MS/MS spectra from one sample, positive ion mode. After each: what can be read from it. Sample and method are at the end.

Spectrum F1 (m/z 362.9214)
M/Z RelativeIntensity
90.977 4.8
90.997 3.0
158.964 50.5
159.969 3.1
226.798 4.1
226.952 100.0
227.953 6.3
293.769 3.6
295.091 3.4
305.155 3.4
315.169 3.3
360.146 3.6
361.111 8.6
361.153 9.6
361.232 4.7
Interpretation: Reads as inorganic or metal-containing ion. Estimated probability 0.80. RT 11.3 min.

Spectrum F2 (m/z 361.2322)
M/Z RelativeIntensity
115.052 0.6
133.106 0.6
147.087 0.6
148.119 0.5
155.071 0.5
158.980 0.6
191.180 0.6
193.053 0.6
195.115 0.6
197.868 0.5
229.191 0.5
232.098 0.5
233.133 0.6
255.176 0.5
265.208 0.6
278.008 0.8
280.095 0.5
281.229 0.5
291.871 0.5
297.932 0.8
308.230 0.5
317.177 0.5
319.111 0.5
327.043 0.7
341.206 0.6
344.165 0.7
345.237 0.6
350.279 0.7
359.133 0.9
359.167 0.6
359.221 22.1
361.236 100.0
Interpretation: Best ion formula, uncertain: C20H34NaO4+. This scan alone may not settle the call. RT 5.2 min.

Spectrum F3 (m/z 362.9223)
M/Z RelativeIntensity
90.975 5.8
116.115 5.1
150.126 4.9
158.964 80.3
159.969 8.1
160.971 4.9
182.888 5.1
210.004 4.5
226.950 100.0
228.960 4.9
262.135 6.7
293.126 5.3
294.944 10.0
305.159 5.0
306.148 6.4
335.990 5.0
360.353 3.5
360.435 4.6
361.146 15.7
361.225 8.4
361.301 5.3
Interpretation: Reads as inorganic or metal-containing ion. Estimated probability 0.80. RT 11.9 min.

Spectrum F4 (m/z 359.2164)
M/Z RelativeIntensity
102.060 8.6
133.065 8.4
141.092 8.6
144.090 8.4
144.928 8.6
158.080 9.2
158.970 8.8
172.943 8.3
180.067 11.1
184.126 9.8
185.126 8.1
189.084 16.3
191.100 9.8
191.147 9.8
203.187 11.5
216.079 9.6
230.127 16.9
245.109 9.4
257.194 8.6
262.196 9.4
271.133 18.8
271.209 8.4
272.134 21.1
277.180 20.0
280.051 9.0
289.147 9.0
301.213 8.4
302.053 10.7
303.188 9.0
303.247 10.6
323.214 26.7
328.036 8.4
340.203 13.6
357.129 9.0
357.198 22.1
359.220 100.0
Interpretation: Best ion formula, uncertain: C20H32NaO4+. This scan alone may not settle the call. RT 5.4 min.

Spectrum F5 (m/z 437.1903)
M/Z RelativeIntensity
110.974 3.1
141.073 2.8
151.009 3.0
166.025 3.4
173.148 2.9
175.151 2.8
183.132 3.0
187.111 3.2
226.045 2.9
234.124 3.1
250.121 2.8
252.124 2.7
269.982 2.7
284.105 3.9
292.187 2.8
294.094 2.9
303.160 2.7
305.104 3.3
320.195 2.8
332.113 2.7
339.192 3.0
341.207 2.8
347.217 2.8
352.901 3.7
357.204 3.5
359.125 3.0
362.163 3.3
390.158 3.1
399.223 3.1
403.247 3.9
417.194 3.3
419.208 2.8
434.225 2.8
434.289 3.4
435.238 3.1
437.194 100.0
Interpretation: Best ion formula, uncertain: C24H30NaO6+. This ion alone may not settle the call. RT 3.8 min.

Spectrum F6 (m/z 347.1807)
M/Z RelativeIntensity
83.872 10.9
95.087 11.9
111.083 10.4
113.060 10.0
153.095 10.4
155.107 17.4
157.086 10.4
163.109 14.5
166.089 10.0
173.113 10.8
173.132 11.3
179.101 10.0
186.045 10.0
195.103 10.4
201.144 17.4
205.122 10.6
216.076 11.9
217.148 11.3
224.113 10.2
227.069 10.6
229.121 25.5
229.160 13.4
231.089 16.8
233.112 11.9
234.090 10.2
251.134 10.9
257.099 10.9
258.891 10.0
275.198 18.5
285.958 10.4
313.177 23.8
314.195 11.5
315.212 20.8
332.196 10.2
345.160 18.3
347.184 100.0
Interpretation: Best ion formula, uncertain: C18H28NaO5+. This ion alone may not settle the call. RT 3.2 min.

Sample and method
Source: Cyanobacteria
Acquired on: maXis
Preparation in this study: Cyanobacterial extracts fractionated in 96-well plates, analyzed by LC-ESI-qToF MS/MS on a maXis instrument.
Method: LC-ESI-qToF MS/MS, maXis
Title: Cyanobacteria
